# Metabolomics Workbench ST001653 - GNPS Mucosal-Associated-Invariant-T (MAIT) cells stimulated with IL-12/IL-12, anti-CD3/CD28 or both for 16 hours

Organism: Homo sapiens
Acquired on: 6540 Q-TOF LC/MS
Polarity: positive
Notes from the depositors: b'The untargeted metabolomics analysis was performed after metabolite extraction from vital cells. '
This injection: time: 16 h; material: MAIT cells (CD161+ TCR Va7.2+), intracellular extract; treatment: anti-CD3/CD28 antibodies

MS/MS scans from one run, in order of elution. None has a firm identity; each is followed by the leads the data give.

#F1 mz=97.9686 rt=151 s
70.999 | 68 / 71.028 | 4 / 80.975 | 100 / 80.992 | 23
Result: Reads as inorganic or metal-containing ion. This scan alone may not settle the call.

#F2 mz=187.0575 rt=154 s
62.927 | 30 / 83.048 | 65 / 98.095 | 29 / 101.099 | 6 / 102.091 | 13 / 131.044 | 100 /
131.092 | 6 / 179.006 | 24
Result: Tentative composition C6H12NaO5+. This ion alone may not settle the call. Much of the strong signal is not assigned to this ion.

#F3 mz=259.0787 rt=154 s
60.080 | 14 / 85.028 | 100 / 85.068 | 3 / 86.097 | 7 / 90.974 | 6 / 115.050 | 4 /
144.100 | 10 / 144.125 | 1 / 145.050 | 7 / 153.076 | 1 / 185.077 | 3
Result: Small ions: 85.028 C4H5O2+.

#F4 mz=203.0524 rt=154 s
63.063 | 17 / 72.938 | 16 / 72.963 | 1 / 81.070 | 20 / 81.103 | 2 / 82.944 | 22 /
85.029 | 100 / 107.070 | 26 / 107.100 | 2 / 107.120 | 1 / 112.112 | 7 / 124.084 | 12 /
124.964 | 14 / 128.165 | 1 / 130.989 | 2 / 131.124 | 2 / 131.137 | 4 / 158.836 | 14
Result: Tentative composition C6H12NaO6+. This scan alone may not settle the call.
Peak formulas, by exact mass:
107.070 C4H11O3+ (C2HNaO3 lost)
85.029 C4H5O2+

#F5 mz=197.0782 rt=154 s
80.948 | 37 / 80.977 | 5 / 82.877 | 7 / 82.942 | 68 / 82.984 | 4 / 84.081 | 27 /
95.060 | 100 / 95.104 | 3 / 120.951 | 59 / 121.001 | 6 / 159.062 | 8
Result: Small ions: 95.060 C5H7N2+.

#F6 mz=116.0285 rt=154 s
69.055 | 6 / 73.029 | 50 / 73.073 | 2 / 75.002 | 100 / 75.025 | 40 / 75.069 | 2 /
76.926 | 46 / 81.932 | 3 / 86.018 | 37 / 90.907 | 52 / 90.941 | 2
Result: Neutral losses: CH2O to 86.018.

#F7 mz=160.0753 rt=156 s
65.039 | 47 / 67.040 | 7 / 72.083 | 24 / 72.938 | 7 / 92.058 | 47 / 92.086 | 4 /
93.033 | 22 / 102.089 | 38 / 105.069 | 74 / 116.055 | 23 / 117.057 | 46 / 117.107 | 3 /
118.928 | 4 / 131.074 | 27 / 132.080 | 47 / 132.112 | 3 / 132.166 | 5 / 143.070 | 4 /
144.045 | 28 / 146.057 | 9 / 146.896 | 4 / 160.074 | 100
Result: Neutral losses: CO to 132.080. Small ions: 105.069 C8H9+, 65.039 C5H5+.

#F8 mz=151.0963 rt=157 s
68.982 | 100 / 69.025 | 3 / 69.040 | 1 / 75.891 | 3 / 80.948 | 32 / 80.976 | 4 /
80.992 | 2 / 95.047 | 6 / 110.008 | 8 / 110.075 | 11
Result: Ion C6H15O4+, likely [M+H]+ of C6H14O4; structure open. Much of the strong signal is not assigned to this ion.
